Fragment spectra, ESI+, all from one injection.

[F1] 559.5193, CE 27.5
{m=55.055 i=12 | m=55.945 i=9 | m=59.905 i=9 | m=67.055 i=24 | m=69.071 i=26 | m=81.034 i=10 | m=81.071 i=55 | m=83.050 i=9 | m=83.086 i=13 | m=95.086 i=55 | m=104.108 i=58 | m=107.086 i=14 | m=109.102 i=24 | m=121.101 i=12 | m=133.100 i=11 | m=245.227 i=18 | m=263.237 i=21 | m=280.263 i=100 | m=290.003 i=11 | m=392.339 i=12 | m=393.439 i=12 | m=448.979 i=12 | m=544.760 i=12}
Possibly a dimer of the ion at 280.263. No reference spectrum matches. Tentative formulas, best first: C36H67N2O2+ (score 0.53, explains 73%). Top candidate: [M+H]+ of C36H66N2O2. Assuming C36H67N2O2+: assigned ions: 280.263 C18H34NO+, 263.237 C18H31O+, 245.227 C18H29+, 133.100 C10H13+, 121.101 C9H13+, 109.102 C8H13+, 107.086 C8H11+, 104.108 C5H14NO+, 95.086 C7H11+, 83.086 C6H11+, 83.050 C5H7O+, 81.071 C6H9+, 81.034 C5H5O+, 69.071 C5H9+, 67.055 C5H7+, 55.055 C4H7+.

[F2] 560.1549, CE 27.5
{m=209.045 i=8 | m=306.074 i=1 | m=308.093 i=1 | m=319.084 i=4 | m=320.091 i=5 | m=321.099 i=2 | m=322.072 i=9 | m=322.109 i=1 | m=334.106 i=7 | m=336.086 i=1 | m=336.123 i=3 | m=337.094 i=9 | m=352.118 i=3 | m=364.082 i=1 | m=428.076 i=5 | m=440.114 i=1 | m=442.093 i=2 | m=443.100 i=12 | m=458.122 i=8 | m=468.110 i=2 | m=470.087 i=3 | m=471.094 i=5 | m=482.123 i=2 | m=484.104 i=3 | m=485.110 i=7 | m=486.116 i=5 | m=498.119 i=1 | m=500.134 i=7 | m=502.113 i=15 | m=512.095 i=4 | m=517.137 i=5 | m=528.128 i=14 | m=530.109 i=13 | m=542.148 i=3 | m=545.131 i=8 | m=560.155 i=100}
Tentative composition C30H26NO10+. Confidence 0.88.
Fragment ions: 209.045 = C10H9O5+; 308.093 = C18H14NO4+; 319.084 = C19H13NO4+•; 320.091 = C19H14NO4+; 321.099 = C19H15NO4+•; 322.072 = C18H12NO5+; 322.109 = C19H16NO4+; 334.106 = C20H16NO4+; 336.086 = C19H14NO5+; 336.123 = C20H18NO4+; 337.094 = C19H15NO5+•; 352.118 = C20H18NO5+; 364.082 = C20H14NO6+; 428.076 = C24H14NO7+; 440.114 = C26H18NO6+; 442.093 = C25H16NO7+; 443.100 = C25H17NO7+•; 458.122 = C23H22O10+•; 468.110 = C27H18NO7+ (C3H8O3 lost); 470.087 = C26H16NO8+ (C4H10O2 lost); 471.094 = C26H17NO8+•; 482.123 = C28H20NO7+ (C2H6O3 lost); 484.104 = C27H18NO8+ (C3H8O2 lost); 485.110 = C27H19NO8+•; 498.119 = C28H20NO8+ (C2H6O2 lost); 500.134 = C28H22NO8+ (C2H4O2 lost); 502.113 = C27H20NO9+ (C3H6O lost); 517.137 = C28H23NO9+•; 528.128 = C29H22NO9+ (CH4O lost); 530.109 = C28H20NO10+ (C2H6 lost); 545.131 = C29H23NO10+•; 560.155 = C30H26NO10+ (precursor)

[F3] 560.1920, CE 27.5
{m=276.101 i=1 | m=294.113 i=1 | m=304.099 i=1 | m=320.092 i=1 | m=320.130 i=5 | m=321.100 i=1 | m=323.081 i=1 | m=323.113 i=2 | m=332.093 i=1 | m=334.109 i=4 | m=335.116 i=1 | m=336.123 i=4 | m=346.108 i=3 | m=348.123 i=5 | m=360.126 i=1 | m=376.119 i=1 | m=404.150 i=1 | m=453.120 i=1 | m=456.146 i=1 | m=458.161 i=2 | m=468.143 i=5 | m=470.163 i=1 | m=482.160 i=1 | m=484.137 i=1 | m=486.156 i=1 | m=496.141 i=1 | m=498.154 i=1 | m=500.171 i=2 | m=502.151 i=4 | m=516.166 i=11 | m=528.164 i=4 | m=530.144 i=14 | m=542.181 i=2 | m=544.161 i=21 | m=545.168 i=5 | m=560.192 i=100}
C31H30NO9+; most likely C31H29NO9 as [M+H]+. No structure assigned. Confidence 0.83.
Fragment ions: 320.092 = C19H14NO4+; 320.130 = C20H18NO3+; 323.113 = C16H19O7+; 334.109 = C20H16NO4+; 336.123 = C20H18NO4+; 346.108 = C21H16NO4+; 348.123 = C21H18NO4+; 376.119 = C22H18NO5+; 456.146 = C27H22NO6+; 458.161 = C27H24NO6+; 468.143 = C28H22NO6+ (C3H8O3 lost); 500.171 = C29H26NO7+ (C2H4O2 lost); 502.151 = C28H24NO8+ (C3H6O lost); 516.166 = C29H26NO8+ (C2H4O lost); 528.164 = C30H26NO8+ (CH4O lost); 530.144 = C29H24NO9+ (C2H6 lost); 542.181 = C31H28NO8+ (H2O lost); 544.161 = C30H26NO9+ (CH4 lost); 545.168 = C30H27NO9+•; 560.192 = C31H30NO9+ (precursor)

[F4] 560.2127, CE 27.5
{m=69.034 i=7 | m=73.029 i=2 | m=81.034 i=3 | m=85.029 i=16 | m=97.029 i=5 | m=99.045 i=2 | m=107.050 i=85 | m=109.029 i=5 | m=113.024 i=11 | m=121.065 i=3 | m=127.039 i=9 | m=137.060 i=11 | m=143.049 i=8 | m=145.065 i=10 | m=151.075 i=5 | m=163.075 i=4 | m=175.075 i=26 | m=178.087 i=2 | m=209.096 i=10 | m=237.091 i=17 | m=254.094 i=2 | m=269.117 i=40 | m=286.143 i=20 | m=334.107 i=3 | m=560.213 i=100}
Tentative composition C28H34NO11+. Confidence 0.74.
Fragment ions: 69.034 = C4H5O+; 85.029 = C4H5O2+; 97.029 = C5H5O2+; 107.050 = C7H7O+; 109.029 = C6H5O2+; 113.024 = C5H5O3+; 127.039 = C6H7O3+; 137.060 = C8H9O2+; 143.049 = C10H7O+; 145.065 = C10H9O+; 151.075 = C9H11O2+; 163.075 = C10H11O2+; 175.075 = C11H11O2+; 209.096 = C15H13O+; 237.091 = C16H13O2+; 269.117 = C17H17O3+; 286.143 = C17H20NO3+; 560.213 = C28H34NO11+ (precursor)
Possible structures for C28H33NO11 [M+H]+ (probability): CCc1ccn(Cc2ccccc2OC2OC(COC(C)=O)C(OC(C)=O)C(OC(C)=O)C2OC(C)=O)c(=O)c1 (0.11); something else (0.89)

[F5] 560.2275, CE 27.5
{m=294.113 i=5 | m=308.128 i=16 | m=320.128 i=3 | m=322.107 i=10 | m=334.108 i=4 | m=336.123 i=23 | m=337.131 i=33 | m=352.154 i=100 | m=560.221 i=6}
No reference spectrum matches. Tentative formulas, best first: C32H34NO8+ (score 0.69, explains 100%). Top candidate: [M+H]+ of C32H33NO8. Assuming C32H34NO8+: main product ions: 352.154 C21H22NO4+, 336.123 C20H18NO4+, 334.108 C20H16NO4+, 322.107 C19H16NO4+, 308.128 C19H18NO3+, 294.113 C18H16NO3+.

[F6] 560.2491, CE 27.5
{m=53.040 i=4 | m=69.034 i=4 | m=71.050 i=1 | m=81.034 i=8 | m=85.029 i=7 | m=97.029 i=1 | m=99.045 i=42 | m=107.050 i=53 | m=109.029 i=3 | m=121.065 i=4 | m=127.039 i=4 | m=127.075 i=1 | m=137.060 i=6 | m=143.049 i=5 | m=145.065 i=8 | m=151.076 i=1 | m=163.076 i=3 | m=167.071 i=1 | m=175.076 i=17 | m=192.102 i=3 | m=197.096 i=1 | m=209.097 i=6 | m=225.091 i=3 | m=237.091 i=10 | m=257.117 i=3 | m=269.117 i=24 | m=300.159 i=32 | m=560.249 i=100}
Tentative composition C29H38NO10+. Confidence 0.51.
Fragment ions: 53.040 = C4H5+; 69.034 = C4H5O+; 81.034 = C5H5O+; 85.029 = C4H5O2+; 99.045 = C5H7O2+; 107.050 = C7H7O+; 109.029 = C6H5O2+; 121.065 = C8H9O+; 127.039 = C6H7O3+; 137.060 = C8H9O2+; 143.049 = C10H7O+; 145.065 = C10H9O+; 163.076 = C10H11O2+; 175.076 = C11H11O2+; 192.102 = C11H14NO2+; 209.097 = C15H13O+; 225.091 = C15H13O2+; 237.091 = C16H13O2+; 257.117 = C16H17O3+; 269.117 = C17H17O3+; 300.159 = C18H22NO3+; 560.249 = C29H38NO10+ (precursor)

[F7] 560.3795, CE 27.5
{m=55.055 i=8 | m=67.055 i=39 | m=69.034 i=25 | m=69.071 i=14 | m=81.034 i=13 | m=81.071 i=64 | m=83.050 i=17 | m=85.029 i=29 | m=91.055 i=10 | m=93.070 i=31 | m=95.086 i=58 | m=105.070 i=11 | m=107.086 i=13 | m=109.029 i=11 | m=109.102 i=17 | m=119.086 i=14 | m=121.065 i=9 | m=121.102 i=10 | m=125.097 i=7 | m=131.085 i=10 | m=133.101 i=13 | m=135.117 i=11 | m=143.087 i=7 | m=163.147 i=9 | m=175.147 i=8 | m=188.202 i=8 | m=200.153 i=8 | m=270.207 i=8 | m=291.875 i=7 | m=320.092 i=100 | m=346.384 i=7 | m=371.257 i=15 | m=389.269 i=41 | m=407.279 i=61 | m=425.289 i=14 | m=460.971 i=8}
Tentative composition C29H54NO9+. Confidence 0.51.
Fragment ions: 55.055 = C4H7+; 67.055 = C5H7+; 69.034 = C4H5O+; 69.071 = C5H9+; 81.034 = C5H5O+; 81.071 = C6H9+; 83.050 = C5H7O+; 85.029 = C4H5O2+; 91.055 = C7H7+; 93.070 = C7H9+; 95.086 = C7H11+; 105.070 = C8H9+; 107.086 = C8H11+; 109.029 = C6H5O2+; 109.102 = C8H13+; 119.086 = C9H11+; 121.065 = C8H9O+; 121.102 = C9H13+; 125.097 = C8H13O+; 131.085 = C10H11+; 133.101 = C10H13+; 135.117 = C10H15+; 143.087 = C11H11+; 163.147 = C12H19+; 270.207 = C15H28NO3+; 425.289 = C24H41O6+

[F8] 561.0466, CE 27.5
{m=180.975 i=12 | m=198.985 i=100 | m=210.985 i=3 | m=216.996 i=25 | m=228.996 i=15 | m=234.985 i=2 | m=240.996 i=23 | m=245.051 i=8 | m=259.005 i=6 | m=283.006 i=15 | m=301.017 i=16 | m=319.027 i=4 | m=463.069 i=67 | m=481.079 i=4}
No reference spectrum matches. Tentative formulas, best first: C15H23NaO19P+ (score 0.50, explains 100%). Top candidate: [M+Na]+ of C15H23O19P. Assuming C15H23NaO19P+: main product ions: 463.069 C15H20NaO15+, 259.005 C7H8NaO9+, 245.051 C6H13O10+, 228.996 C6H6NaO8+, 216.996 C5H6NaO8+, 198.985 C5H4NaO7+. Mass differences fit H3PO4 to 463.069.

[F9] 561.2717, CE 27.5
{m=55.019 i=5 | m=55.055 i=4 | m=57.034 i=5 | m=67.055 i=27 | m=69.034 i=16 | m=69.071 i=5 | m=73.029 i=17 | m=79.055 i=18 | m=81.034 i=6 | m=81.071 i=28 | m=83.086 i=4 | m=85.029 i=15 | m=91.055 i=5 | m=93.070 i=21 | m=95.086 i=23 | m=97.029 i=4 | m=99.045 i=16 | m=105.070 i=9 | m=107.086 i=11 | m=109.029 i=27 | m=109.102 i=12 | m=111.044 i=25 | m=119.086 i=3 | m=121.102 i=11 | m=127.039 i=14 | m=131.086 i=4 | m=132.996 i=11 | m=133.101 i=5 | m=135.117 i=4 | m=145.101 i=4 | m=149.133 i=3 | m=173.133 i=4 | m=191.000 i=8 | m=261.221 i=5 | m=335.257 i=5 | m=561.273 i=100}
Tentative composition C27H45O10S+. Confidence 0.76.
Fragment ions: 55.019 = C3H3O+; 55.055 = C4H7+; 57.034 = C3H5O+; 67.055 = C5H7+; 69.034 = C4H5O+; 69.071 = C5H9+; 73.029 = C3H5O2+; 79.055 = C6H7+; 81.034 = C5H5O+; 81.071 = C6H9+; 83.086 = C6H11+; 85.029 = C4H5O2+; 91.055 = C7H7+; 93.070 = C7H9+; 95.086 = C7H11+; 97.029 = C5H5O2+; 99.045 = C5H7O2+; 105.070 = C8H9+; 107.086 = C8H11+; 109.029 = C6H5O2+; 109.102 = C8H13+; 111.044 = C6H7O2+; 119.086 = C9H11+; 121.102 = C9H13+; 127.039 = C6H7O3+; 131.086 = C10H11+; 132.996 = C4H5O3S+; 133.101 = C10H13+; 135.117 = C10H15+; 145.101 = C11H13+; 149.133 = C11H17+; 173.133 = C13H17+; 191.000 = C6H7O5S+; 261.221 = C18H29O+; 335.257 = C21H35O3+; 561.273 = C27H45O10S+ (precursor)

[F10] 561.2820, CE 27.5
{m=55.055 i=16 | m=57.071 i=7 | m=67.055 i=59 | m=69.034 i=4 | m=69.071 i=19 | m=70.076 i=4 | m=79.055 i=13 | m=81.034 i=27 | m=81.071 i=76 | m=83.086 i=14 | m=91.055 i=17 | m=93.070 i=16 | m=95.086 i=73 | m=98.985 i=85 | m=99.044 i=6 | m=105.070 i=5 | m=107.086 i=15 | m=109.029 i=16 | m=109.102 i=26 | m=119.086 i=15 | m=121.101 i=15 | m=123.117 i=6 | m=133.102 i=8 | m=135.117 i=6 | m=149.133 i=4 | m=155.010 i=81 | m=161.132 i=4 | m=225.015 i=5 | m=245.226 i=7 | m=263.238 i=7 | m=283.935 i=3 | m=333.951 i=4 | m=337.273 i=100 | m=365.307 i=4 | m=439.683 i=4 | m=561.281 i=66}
A weak lead: LPI 18:2, C27H49O12P, [M+H-2H2O]+. Confidence 0.56.
Fragment ions: 55.055 = C4H7+; 57.071 = C4H9+; 67.055 = C5H7+; 69.071 = C5H9+; 79.055 = C6H7+; 81.034 = C5H5O+; 81.071 = C6H9+; 83.086 = C6H11+; 91.055 = C7H7+; 93.070 = C7H9+; 95.086 = C7H11+; 98.985 = H4O4P+; 99.044 = C5H7O2+; 105.070 = C8H9+; 107.086 = C8H11+; 109.029 = C6H5O2+; 109.102 = C8H13+; 119.086 = C9H11+; 121.101 = C9H13+; 123.117 = C9H15+; 133.102 = C10H13+; 135.117 = C10H15+; 149.133 = C11H17+; 155.010 = C3H8O5P+; 161.132 = C12H17+; 245.226 = C18H29+; 263.238 = C18H31O+; 337.273 = C21H37O3+; 561.281 = C27H46O10P+ (precursor)

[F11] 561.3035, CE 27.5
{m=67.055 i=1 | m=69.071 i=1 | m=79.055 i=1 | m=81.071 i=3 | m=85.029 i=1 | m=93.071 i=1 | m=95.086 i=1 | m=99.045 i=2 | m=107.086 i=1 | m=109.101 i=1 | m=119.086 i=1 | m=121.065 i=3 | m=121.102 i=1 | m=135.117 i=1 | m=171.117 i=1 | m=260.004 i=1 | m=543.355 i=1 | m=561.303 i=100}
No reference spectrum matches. Formula: undetermined. By mass alone: 171.117 C13H15+, 135.117 C10H15+, 121.102 C9H13+, 121.065 C8H9O+, 119.086 C9H11+, 109.101 C8H13+, 107.086 C8H11+, 99.045 C5H7O2+, 95.086 C7H11+, 93.071 C7H9+, 85.029 C4H5O2+, 69.071 C5H9+.

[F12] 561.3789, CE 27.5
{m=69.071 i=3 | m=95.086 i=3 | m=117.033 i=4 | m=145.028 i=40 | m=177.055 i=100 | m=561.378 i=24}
[M+H]+ of C33H52O7, probably COc1cc(C=CC(=O)OCC2COC(=O)CCCCCCCCCCCCCCCCCCCO2)ccc1O. Confidence 0.71.
Fragment ions: 145.028 = C9H5O2+; 177.055 = C10H9O3+ feruloyl acylium; 561.378 = C33H53O7+ (precursor)
Possible structures for C33H52O7 [M+H]+ (probability): COc1cc(C=CC(=O)OCC2COC(=O)CCCCCCCCCCCCCCCCCCCO2)ccc1O (0.71); something else (0.29)

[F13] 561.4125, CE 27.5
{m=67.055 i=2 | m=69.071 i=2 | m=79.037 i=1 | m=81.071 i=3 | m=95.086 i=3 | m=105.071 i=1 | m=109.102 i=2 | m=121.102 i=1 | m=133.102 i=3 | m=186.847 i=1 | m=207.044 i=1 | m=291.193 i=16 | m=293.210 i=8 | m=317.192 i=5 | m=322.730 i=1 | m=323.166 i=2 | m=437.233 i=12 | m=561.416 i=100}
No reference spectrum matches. Formula: undetermined. By mass alone: 133.102 C10H13+, 121.102 C9H13+, 109.102 C8H13+, 81.071 C6H9+.

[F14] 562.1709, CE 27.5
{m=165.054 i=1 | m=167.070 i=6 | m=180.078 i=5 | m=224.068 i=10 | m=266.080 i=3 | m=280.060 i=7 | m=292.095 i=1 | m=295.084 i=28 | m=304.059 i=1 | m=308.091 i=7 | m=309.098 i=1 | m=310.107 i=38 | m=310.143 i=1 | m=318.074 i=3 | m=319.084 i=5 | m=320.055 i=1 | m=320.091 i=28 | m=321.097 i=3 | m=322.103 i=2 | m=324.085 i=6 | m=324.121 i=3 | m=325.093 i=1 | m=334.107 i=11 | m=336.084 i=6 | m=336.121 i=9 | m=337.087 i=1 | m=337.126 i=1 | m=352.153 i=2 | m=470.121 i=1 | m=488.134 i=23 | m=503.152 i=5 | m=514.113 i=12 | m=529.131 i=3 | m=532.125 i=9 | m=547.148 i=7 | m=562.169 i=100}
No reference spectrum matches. Tentative formulas, best first: C30H28NO10+ (score 0.62, explains 96%). Top candidate: [M+H]+ of C30H27NO10. Assuming C30H28NO10+: fragment formulas: 532.125 C28H22NO10+, 514.113 C28H20NO9+, 488.134 C27H22NO8+, 352.153 C21H22NO4+, 334.107 C20H16NO4+, 320.091 C19H14NO4+, 310.107 C18H16NO4+, 280.060 C16H10NO4+, 167.070 C9H11O3+.

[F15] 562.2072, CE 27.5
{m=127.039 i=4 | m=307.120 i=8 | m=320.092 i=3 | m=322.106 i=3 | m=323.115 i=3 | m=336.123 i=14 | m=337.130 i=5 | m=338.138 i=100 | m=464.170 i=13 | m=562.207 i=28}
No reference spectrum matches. Tentative formulas, best first: C31H32NO9+ (score 0.68, explains 97%). Top candidate: [M+H]+ of C31H31NO9. Assuming C31H32NO9+: peaks explained: 464.170 C26H26NO7+, 338.138 C20H20NO4+, 336.123 C20H18NO4+, 127.039 C6H7O3+.

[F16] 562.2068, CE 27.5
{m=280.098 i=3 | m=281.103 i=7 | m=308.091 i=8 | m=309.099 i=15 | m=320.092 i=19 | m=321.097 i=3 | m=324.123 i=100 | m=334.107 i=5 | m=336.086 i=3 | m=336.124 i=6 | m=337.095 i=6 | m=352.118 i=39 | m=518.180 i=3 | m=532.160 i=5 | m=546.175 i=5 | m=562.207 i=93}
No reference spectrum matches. Tentative formulas, best first: C31H32NO9+ (score 0.66, explains 100%). Top candidate: [M+H]+ of C31H31NO9. Assuming C31H32NO9+: main product ions: 546.175 C30H28NO9+, 532.160 C29H26NO9+, 352.118 C20H18NO5+, 336.124 C20H18NO4+, 334.107 C20H16NO4+, 324.123 C19H18NO4+, 320.092 C19H14NO4+, 308.091 C18H14NO4+, 281.103 C14H17O6+.

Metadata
Study organism: Coptis chinensis
MS platform: Q Exactive
Title: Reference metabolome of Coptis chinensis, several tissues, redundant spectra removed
